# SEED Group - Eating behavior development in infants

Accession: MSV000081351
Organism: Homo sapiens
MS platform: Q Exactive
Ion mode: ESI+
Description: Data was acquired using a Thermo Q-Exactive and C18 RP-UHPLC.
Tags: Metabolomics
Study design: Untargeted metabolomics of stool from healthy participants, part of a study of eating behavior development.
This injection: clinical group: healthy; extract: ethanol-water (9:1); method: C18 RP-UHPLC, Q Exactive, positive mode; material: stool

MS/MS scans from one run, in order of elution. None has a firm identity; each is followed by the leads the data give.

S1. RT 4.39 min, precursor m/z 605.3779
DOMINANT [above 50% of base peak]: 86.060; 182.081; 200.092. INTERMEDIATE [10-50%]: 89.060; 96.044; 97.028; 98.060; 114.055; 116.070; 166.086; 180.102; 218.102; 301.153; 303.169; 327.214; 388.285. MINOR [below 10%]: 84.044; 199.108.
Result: Ranked ion formulas (unconfirmed): C33H53N2O8+ (score 0.35, explains 100%). By mass alone: 116.070 C5H10NO2+, 114.055 C5H8NO2+, 98.060 C5H8NO+, 97.028 C5H5O2+, 96.044 C5H6NO+, 89.060 C4H9O2+, 86.060 C4H8NO+, 84.044 C4H6NO+. Possible markers: 89.060 (polyethylene glycol unit).

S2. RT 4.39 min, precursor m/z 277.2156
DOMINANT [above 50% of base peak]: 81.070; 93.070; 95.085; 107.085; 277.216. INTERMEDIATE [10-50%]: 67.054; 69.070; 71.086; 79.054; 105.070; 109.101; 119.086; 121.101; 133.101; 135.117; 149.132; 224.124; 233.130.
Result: By mass alone: 149.132 C11H17+, 135.117 C10H15+, 121.101 C9H13+, 119.086 C9H11+, 109.101 C8H13+, 107.085 C8H11+, 105.070 C8H9+, 95.085 C7H11+, 93.070 C7H9+, 81.070 C6H9+, 79.054 C6H7+, 71.086 C5H11+, 69.070 C5H9+, 67.054 C5H7+.

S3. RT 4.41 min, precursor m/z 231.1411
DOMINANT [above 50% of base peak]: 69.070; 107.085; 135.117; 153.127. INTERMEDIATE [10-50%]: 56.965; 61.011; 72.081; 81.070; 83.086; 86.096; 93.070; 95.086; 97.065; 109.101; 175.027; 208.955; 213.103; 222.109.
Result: By mass alone: 153.127 C10H17O+, 109.101 C8H13+, 97.065 C6H9O+, 95.086 C7H11+, 83.086 C6H11+, 81.070 C6H9+, 72.081 C4H10N+, 69.070 C5H9+.
